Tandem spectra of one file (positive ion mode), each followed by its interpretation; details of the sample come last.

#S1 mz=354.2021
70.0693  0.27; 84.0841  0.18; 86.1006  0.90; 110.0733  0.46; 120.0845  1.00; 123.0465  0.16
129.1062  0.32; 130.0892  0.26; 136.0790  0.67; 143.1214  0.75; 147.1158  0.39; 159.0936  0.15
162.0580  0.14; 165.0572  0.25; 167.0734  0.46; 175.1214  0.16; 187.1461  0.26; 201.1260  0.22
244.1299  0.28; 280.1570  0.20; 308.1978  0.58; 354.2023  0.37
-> Precursor loses CH2O2 to 308.1978. It comes off at 3.0 min.

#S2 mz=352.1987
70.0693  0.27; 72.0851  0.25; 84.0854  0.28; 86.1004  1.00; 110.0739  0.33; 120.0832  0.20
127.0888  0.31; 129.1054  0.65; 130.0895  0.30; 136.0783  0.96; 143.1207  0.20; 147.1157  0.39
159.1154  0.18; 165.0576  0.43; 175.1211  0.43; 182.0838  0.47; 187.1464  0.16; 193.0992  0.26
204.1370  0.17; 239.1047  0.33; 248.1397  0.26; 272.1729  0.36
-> Low-mass fragments fit 127.0888 C6H11N2O+. It comes off at 2.9 min.

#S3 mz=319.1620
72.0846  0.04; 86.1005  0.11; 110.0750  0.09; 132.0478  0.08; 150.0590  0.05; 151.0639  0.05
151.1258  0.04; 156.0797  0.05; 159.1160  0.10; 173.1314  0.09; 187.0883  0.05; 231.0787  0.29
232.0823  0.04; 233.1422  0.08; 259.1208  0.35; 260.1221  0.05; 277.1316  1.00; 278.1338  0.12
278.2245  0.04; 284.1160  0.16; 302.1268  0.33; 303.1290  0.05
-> Reads as metal adduct ion. It comes off at 2.9 min.

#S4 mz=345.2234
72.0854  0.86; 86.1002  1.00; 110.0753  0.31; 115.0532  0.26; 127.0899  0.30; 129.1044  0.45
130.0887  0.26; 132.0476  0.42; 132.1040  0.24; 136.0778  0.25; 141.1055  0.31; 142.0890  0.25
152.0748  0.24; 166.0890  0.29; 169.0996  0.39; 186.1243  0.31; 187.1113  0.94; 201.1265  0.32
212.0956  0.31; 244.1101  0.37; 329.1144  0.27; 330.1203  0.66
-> Low-mass fragments fit 132.1040 C6H14NO2+, 129.1044 C6H13N2O+. It comes off at 3.0 min.

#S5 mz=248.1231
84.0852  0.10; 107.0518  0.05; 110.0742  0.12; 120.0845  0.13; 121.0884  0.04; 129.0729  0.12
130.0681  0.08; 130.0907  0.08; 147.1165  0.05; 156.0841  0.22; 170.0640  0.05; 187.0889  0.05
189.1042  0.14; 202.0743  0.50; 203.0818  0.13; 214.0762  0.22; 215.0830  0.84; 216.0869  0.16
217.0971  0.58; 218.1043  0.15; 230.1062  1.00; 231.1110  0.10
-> Reads as metal adduct ion. It comes off at 2.5 min.

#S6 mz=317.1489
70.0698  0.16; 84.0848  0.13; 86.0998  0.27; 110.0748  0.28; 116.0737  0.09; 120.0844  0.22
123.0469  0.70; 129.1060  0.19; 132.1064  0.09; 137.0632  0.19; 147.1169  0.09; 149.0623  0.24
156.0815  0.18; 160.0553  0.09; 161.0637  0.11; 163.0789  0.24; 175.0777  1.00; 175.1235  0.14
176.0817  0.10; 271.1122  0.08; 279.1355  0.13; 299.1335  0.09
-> Tentative composition C15H22N2NaO4+. Another ion of the same compound would help confirm this. Much of the strong signal is not assigned to this ion. It comes off at 3.2 min.

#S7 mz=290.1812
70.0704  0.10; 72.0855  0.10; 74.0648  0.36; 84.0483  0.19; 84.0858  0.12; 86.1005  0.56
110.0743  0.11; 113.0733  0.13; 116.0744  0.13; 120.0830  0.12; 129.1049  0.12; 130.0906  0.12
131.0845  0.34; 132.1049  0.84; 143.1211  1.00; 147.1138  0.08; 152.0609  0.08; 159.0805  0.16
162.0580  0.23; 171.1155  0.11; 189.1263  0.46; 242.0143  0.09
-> No annotation. It comes off at 2.3 min.

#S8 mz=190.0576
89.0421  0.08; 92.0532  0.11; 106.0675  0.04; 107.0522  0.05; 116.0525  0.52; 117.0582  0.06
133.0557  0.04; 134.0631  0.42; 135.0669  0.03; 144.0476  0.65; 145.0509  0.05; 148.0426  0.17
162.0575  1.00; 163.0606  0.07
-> Reads as aluminium adduct ion (AlC10H11O2+). It comes off at 2.7 min.

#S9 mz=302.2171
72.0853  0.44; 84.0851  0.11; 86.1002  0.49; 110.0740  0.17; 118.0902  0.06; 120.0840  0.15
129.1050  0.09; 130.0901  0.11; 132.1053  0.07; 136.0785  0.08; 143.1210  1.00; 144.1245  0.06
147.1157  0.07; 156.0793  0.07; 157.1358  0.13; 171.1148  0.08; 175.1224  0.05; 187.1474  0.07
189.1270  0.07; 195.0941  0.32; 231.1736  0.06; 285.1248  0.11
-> No confident match or formula. It comes off at 3.0 min.

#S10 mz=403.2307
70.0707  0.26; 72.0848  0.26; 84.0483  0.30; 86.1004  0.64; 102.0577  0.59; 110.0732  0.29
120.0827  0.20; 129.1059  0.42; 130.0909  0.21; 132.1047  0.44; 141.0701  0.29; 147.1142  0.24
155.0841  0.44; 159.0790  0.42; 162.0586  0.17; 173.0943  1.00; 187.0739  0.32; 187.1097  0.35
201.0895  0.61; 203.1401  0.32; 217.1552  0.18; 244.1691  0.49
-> Unassigned. It comes off at 2.6 min.

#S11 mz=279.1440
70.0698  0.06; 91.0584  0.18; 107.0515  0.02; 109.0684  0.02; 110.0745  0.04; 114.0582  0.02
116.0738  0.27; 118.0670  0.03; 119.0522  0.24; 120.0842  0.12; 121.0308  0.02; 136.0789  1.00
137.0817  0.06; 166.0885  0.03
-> Tentative composition C12H23O7+. The call may need more than this one scan. Much of the strong signal is not assigned to this ion. It comes off at 2.0 min.

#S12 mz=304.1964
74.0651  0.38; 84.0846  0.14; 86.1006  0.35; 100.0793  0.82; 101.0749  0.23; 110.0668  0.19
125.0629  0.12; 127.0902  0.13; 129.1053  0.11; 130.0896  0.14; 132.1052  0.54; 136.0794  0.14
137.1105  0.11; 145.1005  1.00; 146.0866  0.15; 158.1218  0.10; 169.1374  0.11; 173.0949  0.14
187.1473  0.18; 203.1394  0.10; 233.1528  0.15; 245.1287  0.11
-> No confident match or formula. It comes off at 2.4 min.

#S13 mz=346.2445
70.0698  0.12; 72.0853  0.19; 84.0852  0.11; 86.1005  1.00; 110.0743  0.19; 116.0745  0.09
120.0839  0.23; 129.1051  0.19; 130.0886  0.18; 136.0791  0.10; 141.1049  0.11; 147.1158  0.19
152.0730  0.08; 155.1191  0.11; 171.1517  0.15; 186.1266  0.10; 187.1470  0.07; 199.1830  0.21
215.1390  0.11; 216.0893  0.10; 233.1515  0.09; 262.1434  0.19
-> Low-mass fragments fit 171.1517 C9H19N2O+, 130.0886 C6H12NO2+. It comes off at 2.8 min.

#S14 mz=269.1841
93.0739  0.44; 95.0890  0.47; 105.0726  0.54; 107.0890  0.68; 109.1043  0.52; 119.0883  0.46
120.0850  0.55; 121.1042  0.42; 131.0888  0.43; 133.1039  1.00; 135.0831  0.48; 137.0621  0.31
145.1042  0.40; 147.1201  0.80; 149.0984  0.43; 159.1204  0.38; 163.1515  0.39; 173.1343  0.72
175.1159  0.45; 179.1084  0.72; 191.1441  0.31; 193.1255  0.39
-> Not annotated. It comes off at 3.1 min.

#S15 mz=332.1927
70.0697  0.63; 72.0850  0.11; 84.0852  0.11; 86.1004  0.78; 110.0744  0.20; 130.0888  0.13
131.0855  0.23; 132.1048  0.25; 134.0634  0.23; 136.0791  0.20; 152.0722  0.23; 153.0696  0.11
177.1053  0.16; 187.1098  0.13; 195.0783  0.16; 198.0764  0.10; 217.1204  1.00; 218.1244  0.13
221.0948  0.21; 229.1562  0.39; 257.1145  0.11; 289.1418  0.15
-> No confident match or formula. It comes off at 2.6 min.

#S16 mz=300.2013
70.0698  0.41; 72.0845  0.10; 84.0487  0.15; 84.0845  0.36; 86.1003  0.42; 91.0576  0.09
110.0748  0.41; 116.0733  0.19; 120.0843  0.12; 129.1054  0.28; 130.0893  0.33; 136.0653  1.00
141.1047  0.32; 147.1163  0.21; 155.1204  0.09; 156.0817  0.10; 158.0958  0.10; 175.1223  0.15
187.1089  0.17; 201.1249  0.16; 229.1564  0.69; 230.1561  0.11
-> Unassigned. It comes off at 2.6 min.

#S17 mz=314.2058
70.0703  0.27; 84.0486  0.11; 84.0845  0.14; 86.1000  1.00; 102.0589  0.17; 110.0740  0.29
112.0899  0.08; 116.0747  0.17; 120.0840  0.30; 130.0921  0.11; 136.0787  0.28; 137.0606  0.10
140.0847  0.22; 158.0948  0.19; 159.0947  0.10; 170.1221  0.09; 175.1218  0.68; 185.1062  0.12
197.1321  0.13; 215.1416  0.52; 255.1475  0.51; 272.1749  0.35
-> Unassigned. It comes off at 3.2 min.

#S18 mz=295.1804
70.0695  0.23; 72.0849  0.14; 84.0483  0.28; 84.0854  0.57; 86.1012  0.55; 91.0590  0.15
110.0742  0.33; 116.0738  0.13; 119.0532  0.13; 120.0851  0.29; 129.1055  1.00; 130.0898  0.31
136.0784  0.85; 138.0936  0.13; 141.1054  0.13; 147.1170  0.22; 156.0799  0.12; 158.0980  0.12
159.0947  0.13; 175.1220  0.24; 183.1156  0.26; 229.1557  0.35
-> Low-mass fragments fit 158.0980 C11H12N+, 138.0936 C8H12NO+. It comes off at 2.9 min.

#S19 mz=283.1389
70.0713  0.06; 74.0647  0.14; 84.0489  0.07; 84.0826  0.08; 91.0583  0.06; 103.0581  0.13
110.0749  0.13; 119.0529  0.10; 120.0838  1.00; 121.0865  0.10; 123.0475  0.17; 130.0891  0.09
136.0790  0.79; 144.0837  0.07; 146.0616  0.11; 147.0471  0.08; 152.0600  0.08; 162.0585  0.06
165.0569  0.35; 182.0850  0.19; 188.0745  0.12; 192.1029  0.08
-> Low-mass fragments fit 84.0826 C5H10N+. It comes off at 0.9 min.

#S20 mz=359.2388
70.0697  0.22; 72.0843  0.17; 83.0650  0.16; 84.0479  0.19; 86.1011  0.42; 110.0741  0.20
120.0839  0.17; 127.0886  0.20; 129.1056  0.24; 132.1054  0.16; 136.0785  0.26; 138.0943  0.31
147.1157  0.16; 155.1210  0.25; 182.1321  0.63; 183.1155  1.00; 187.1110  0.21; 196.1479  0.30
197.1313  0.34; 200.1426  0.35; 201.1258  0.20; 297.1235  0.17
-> Low-mass fragments fit 127.0886 C6H11N2O+. It comes off at 2.9 min.

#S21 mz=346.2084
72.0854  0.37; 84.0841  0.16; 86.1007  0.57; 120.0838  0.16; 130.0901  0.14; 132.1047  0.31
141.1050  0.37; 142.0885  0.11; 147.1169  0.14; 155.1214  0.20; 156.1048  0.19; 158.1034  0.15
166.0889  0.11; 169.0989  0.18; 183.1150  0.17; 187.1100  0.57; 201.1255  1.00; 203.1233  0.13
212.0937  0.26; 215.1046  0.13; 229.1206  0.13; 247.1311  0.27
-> Low-mass fragments fit 142.0885 C7H12NO2+. It comes off at 3.1 min.

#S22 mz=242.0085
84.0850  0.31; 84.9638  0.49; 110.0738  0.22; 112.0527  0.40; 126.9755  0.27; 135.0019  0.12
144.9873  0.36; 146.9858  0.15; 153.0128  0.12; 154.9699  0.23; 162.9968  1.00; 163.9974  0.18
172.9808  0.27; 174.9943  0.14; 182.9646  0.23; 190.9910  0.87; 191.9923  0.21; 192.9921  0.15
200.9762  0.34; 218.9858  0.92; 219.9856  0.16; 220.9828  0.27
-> Reads as inorganic or metal-containing ion. It comes off at 0.3 min.

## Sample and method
Source: Mus musculus
MS platform: impact
Study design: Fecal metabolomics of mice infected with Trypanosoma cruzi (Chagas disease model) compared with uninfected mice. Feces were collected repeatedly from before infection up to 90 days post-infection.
This injection: infection phase: post; time: day 64 post-infection; latitude and longitude as deposited: 32.84 N, 117.26 W; method: LC-MS C18 positive ESI, maXis Impact; extract: 50% methanol; health: healthy; treatment: uninfected control; material: feces
